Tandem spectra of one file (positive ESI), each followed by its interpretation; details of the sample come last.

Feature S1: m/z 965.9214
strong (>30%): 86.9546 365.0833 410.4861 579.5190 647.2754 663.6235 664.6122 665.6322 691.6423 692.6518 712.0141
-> Composition C60H121N2O6+; not identified further. This ion alone may not settle the call.

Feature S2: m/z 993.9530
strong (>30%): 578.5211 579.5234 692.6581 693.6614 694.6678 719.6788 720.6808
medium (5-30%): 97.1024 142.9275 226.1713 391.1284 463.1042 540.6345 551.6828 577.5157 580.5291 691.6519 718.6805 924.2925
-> Best ion formula, uncertain: C62H125N2O6+. This ion alone may not settle the call. Estimated probability 0.76.
Peak formulas, by exact mass: 226.1713 C17H22+•; 577.5157 C32H69N2O6+; 692.6581 C44H86NO4+; 694.6678 C44H88NO4+

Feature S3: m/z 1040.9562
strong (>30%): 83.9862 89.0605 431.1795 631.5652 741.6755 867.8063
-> Best ion formula, uncertain: C67H126NO6+. Likely class: Glycerolipids. Estimated probability 0.80.
Peak formulas, by exact mass: 631.5652 C41H75O4+; 741.6755 C49H89O4+; 867.8063 C57H105NO4+•

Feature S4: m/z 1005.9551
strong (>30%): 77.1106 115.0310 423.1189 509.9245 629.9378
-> Composition C63H125N2O6+; not identified further. This ion alone may not settle the call. Much of the strong signal is not assigned to this ion.

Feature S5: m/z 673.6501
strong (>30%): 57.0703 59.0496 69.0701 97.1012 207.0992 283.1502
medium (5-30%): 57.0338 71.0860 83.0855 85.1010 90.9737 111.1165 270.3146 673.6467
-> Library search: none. Formula: undetermined. Small ions: 111.1165 C8H15+, 97.1012 C7H13+, 85.1010 C6H13+, 83.0855 C6H11+, 71.0860 C5H11+, 69.0701 C5H9+, 59.0496 C3H7O+, 57.0703 C4H9+, 57.0338 C3H5O+.

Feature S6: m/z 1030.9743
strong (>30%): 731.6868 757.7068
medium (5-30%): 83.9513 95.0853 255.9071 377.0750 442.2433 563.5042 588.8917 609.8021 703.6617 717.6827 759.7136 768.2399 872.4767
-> Composition C66H128NO6+; not identified further.

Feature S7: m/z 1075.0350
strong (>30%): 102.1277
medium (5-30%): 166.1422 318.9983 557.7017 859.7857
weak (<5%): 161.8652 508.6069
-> Best ion formula, uncertain: C69H136NO6+. Estimated probability 0.53.

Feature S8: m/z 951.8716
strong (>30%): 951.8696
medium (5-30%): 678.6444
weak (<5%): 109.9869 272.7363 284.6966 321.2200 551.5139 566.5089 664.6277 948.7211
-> Composition C61H116NaO5+; not identified further. This ion alone may not settle the call.

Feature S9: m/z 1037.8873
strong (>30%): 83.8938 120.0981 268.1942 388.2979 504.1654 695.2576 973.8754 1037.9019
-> Composition C65H122KO6+; not identified further. This ion alone may not settle the call.

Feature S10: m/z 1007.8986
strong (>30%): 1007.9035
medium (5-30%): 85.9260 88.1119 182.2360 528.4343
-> Composition C64H120NaO6+; not identified further. This ion alone may not settle the call.

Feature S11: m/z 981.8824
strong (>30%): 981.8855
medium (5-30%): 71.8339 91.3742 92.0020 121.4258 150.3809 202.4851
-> Best ion formula, uncertain: C62H118NaO6+. This ion alone may not settle the call.

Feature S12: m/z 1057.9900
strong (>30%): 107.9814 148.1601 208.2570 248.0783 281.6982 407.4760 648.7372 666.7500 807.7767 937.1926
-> Best ion formula, uncertain: C67H129N2O6+. This ion alone may not settle the call. Much of the strong signal is not assigned to this ion.

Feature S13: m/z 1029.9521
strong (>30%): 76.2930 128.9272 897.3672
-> Composition C65H125N2O6+; not identified further. This ion alone may not settle the call. Much of the strong signal is not assigned to this ion.

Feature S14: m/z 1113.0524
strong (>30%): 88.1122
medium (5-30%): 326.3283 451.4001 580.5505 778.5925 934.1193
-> Best ion formula, uncertain: C72H138NO6+. Estimated probability 0.72.

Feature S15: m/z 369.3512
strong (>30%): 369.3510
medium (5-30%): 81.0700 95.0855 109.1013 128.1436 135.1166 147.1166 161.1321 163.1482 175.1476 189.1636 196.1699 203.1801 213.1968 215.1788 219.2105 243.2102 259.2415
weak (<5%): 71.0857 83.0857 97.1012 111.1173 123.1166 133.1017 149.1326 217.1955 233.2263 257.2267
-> Best ion formula, uncertain: C27H45+. The call may need more than this one scan. Estimated probability 0.56.
Peak formulas, by exact mass: 71.0857 C5H11+; 81.0700 C6H9+; 83.0857 C6H11+; 95.0855 C7H11+; 97.1012 C7H13+; 109.1013 C8H13+; 111.1173 C8H15+; 123.1166 C9H15+; 133.1017 C10H13+; 135.1166 C10H15+; 147.1166 C11H15+; 149.1326 C11H17+; 161.1321 C12H17+; 163.1482 C12H19+; 175.1476 C13H19+; 189.1636 C14H21+; 203.1801 C15H23+; 215.1788 C16H23+; 217.1955 C16H25+; 219.2105 C16H27+; 233.2263 C17H29+; 243.2102 C18H27+; 257.2267 C19H29+; 259.2415 C19H31+; 369.3510 precursor

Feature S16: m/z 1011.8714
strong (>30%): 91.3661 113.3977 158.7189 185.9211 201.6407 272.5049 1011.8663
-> Composition C63H120KO6+; not identified further. This ion alone may not settle the call. Much of the strong signal is not assigned to this ion.

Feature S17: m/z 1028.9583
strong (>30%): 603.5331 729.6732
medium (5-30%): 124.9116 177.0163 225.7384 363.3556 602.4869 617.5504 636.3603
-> Best ion formula, uncertain: C66H126NO6+.
Peak formulas, by exact mass: 603.5331 C39H71O4+; 617.5504 C40H73O4+; 729.6732 C48H89O4+

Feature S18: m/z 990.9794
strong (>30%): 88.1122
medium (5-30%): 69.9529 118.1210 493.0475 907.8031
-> Best ion formula, uncertain: C64H128NO5+. Estimated probability 0.81.

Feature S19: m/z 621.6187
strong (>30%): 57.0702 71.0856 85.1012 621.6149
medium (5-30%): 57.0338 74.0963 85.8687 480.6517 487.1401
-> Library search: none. Formula: undetermined. Small ions: 85.1012 C6H13+, 74.0963 C4H12N+, 71.0856 C5H11+, 57.0702 C4H9+, 57.0338 C3H5O+.

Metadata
Sample origin: Homo sapiens
Acquired on: Thermo Q Exactive Orbitrap
Extract: butanol-methanol 1:1
Genotype: THEM6 knockout 1 (CRISPR)
Material: prostate cancer cells
Strain: 22Rv1
Run details: chromatography: Reversed phase; Acquity CSH C18 (100 x 2.1mm, 1.7um); condition: 22rv1_T6_KO1
Title: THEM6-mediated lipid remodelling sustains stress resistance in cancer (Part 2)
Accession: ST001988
